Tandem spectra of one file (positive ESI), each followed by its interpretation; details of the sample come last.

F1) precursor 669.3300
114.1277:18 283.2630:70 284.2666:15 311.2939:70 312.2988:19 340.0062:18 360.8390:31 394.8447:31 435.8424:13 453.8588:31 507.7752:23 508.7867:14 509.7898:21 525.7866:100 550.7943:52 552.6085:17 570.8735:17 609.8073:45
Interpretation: Tentative composition C34H55O9P2+. This spectrum alone may not be enough to confirm it. Some main peaks are unassigned, so the spectrum may be mixed. Elutes at 5110 s.

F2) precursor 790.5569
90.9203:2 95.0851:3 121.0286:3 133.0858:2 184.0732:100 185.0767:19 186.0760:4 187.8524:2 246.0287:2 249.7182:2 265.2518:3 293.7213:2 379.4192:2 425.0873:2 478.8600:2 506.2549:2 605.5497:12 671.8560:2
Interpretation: Ion C42H81NO10P+, likely [M+H]+ of C42H80NO10P; structure open. Class: Glycerophospholipids. Confidence 0.90. Elutes at 5120 s.

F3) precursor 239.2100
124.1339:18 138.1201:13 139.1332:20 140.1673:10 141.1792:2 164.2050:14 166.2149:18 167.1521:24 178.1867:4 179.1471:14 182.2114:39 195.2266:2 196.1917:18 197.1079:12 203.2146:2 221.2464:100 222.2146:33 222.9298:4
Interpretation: Ion formula C14H27N2O+; adduct and structure open. This scan alone may not settle the call. Some main peaks are unassigned, so the spectrum may be mixed. Elutes at 5122 s.

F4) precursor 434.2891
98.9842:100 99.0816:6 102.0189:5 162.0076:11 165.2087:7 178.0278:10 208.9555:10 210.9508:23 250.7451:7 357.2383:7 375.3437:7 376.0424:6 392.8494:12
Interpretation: Tentative composition C25H40NO5+. This scan alone may not settle the call. Some main peaks are unassigned, so the spectrum may be mixed. Elutes at 5124 s.

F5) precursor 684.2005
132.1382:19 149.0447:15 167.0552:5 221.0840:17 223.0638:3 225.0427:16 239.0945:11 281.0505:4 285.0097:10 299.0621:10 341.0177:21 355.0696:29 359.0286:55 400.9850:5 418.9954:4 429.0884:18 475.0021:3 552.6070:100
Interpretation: Likely siloxane background ion. Confidence 0.95. Elutes at 5125 s.

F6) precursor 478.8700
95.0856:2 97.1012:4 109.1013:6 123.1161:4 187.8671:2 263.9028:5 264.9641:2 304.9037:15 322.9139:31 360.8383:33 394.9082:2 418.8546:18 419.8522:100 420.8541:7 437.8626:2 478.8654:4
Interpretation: Likely inorganic or metal-containing ion. Confidence 0.80. Elutes at 5132 s.

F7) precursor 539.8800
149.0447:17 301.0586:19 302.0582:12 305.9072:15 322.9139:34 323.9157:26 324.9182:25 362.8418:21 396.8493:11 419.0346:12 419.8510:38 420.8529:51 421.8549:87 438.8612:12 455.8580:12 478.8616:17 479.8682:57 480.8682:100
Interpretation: Likely inorganic or metal-containing ion. Confidence 0.80. Elutes at 5135 s.

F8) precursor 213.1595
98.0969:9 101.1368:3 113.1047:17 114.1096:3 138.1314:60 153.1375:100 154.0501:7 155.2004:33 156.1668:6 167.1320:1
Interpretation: Ion formula C11H21N2O2+; adduct and structure open. This scan alone may not settle the call. Some main peaks are unassigned, so the spectrum may be mixed. Elutes at 5138 s.

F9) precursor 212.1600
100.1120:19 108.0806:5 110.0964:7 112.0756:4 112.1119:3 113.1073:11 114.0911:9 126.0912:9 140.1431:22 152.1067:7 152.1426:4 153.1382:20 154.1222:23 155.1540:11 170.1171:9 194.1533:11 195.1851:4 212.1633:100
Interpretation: No formula scored well. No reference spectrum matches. Elutes at 5141 s.

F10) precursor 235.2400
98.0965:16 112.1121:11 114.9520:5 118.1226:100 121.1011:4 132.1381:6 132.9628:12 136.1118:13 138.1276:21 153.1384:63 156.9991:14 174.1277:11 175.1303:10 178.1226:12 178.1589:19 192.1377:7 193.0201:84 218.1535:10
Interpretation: Possibly a dimer of the ion at 118.1226. No formula scored well. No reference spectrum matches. Elutes at 5147 s.

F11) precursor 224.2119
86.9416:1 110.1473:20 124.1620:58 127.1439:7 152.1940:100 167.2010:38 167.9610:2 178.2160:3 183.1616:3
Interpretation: Ion formula C13H26N3+; adduct and structure open. This scan alone may not settle the call. Some main peaks are unassigned, so the spectrum may be mixed. Elutes at 5151 s.

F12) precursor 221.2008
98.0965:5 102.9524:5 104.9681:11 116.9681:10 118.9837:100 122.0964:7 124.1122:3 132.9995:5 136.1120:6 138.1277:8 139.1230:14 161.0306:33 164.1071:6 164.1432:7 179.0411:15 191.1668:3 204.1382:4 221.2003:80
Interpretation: Tentative composition C14H25N2+. This ion alone may not settle the call. Elutes at 5159 s.

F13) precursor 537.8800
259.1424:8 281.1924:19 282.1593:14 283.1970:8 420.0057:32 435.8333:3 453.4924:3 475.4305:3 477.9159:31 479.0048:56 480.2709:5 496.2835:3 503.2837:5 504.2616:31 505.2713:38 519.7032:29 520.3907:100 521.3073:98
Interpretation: Likely inorganic or metal-containing ion. This scan alone may not settle the call. Confidence 0.78. Elutes at 5164 s.

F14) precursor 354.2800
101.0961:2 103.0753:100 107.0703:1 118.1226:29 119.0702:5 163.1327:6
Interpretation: Fragments with one fitting formula: 163.1327 C8H19O3+, 119.0702 C5H11O3+, 118.1226 C6H16NO+. No formula scored well. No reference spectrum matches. Elutes at 5166 s.

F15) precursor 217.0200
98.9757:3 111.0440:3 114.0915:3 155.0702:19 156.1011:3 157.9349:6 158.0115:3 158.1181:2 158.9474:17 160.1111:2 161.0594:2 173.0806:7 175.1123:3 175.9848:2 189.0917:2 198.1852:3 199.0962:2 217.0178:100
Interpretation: No formula scored well. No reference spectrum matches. Elutes at 5173 s.

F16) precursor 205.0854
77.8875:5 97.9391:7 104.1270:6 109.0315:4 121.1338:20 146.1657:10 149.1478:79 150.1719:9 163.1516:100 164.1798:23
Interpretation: Tentative composition C12H13O3+. Some main peaks are unassigned, so the spectrum may be mixed. Elutes at 5177 s.

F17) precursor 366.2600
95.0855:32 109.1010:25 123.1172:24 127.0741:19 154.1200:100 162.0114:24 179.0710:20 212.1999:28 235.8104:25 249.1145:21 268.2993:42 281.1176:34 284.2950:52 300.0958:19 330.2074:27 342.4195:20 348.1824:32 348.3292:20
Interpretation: Fragments with one fitting formula: 123.1172 C9H15+, 109.1010 C8H13+, 95.0855 C7H11+. No formula scored well. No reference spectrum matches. Elutes at 5181 s.

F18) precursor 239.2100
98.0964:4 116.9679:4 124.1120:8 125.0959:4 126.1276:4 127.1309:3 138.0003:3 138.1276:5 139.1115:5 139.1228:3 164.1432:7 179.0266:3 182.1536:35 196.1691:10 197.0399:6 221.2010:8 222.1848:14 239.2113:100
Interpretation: Precursor loses NH3 to 222.1848, H2O to 221.2010. Ion C14H27N2O+, likely [M+H]+ of C14H26N2O; structure open. Confidence 0.71. Elutes at 5184 s.

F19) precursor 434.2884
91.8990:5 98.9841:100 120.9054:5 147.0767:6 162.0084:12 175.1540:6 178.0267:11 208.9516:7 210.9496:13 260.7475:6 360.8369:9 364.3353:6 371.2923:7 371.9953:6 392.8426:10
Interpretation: Tentative composition C25H40NO5+. This scan alone may not settle the call. Some main peaks are unassigned, so the spectrum may be mixed. Elutes at 5186 s.

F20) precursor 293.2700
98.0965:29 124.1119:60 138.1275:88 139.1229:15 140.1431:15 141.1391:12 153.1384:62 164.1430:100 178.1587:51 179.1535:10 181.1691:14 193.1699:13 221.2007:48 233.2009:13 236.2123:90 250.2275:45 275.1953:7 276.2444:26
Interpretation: Precursor loses NH3 to 276.2444. Fragments with one fitting formula: 164.1430 C11H18N+, 153.1384 C9H17N2+, 138.1275 C9H16N+, 124.1119 C8H14N+, 98.0965 C6H12N+. Ranked ion formulas (unconfirmed): C17H33N4+, score 0.89. The first would be C17H32N4 as [M+H]+. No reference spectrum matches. Elutes at 5188 s.

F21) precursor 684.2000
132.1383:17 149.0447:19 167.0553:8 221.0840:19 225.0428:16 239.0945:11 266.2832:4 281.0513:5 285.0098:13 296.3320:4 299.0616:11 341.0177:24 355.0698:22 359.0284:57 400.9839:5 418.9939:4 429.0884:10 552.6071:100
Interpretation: Likely siloxane background ion. Confidence 0.95. Elutes at 5189 s.

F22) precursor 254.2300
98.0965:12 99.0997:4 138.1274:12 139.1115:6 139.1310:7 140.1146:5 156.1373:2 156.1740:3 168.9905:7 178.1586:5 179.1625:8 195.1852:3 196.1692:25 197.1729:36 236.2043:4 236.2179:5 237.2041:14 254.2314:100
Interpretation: Precursor loses NH3 to 237.2041. Tentative composition C15H29N2O+. What was isolated is the M+1 isotope of that ion. Elutes at 5190 s.

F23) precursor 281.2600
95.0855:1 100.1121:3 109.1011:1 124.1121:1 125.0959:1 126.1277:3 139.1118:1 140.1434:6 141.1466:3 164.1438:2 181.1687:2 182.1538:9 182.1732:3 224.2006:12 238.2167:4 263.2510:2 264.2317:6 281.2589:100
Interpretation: Precursor loses H2O to 263.2510. Peaks explained: 224.2006 C14H26NO+, 182.1538 C11H20NO+, 140.1434 C9H18N+. Ion C17H33N2O+, likely [M+H]+ of C17H32N2O; structure open. Confidence 0.73. Elutes at 5198 s.

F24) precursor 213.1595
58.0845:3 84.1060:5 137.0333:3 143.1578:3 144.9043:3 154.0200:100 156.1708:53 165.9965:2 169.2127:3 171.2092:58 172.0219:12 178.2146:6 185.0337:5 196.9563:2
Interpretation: Tentative composition C11H21N2O2+. Some main peaks are unassigned, so the spectrum may be mixed. Elutes at 5201 s.

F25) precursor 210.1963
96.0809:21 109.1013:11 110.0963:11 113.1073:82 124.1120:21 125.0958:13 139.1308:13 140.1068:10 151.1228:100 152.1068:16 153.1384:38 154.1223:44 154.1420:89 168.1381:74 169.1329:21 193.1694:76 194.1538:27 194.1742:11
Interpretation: Precursor loses NH3 to 193.1694, C3H9N to 151.1228. Ion C12H24N3+, likely [M+H]+ of C12H23N3; structure open. This scan alone may not settle the call. Confidence 0.79. Elutes at 5201 s.

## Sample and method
Organism or sample type: Homo sapiens
Instrument: LTQ Orbitrap Velos
This injection: treatment: mock infection; material: primary human airway epithelial cells; method: lipidomics LC-MS/MS positive mode, HSS T3 column, LTQ Orbitrap Velos; time: 48 h
Study: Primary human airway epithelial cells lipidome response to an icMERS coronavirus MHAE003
